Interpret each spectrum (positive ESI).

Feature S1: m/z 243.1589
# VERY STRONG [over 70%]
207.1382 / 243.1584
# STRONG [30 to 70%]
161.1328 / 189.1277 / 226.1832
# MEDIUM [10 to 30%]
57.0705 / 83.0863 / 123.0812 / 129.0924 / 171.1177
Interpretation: C13H23O4+; most likely C13H22O4 as [M+H]+. No structure assigned. Estimated probability 0.77. RT = 3.9 min.
Fragment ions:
  57.0705 C4H9+ (C9H14O4 lost)
  83.0863 C6H11+ (C7H12O4 lost)
  123.0812 C8H11O+ (C5H12O3 lost)
  161.1328 C12H17+ (CH6O4 lost)
  171.1177 C13H15+ (H8O4 lost)
  189.1277 C13H17O+ (3 H2O lost)
  207.1382 C13H19O2+ (2 H2O lost)
  243.1584 precursor

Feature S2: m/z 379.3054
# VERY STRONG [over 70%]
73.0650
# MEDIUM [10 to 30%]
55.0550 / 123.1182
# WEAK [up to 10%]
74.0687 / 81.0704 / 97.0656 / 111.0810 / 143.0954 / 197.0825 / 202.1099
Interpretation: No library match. Candidate ion formulas, none certain: C20H43O6+ (score 0.58, explains 46%). Top candidate: [M+H]+ of C20H42O6. Under C20H43O6+: peaks explained: 97.0656 C6H9O+, 81.0704 C6H9+, 73.0650 C4H9O+, 55.0550 C4H7+. RT = 3.7 min

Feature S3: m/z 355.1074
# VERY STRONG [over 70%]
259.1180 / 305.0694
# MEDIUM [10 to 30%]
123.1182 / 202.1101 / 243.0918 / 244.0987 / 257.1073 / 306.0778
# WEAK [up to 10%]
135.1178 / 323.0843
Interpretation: C14H19N4O5S+; most likely C14H18N4O5S as [M+H]+. No structure assigned. This scan alone may not settle the call. Estimated probability 0.90. RT = 3.4 min.
Fragment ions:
  135.1178 C10H15+
  202.1101 C12H14N2O+•
  243.0918 C9H15N4O2S+ (C5H4O3 lost)
  257.1073 C10H17N4O2S+ (C4H2O3 lost)
  259.1180 C13H15N4O2+ (CH4O3S lost)
  305.0694 C13H13N4O3S+ (CH6O2 lost)
  306.0778 C13H14N4O3S+•

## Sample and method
Source: Homo sapiens
MS platform: Q Exactive
Preparation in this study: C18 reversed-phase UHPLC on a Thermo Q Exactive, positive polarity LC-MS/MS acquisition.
Material: blood plasma
Method: C18 RP-UHPLC, positive mode, Q Exactive
Dataset: ONR HumanStudy
Accession: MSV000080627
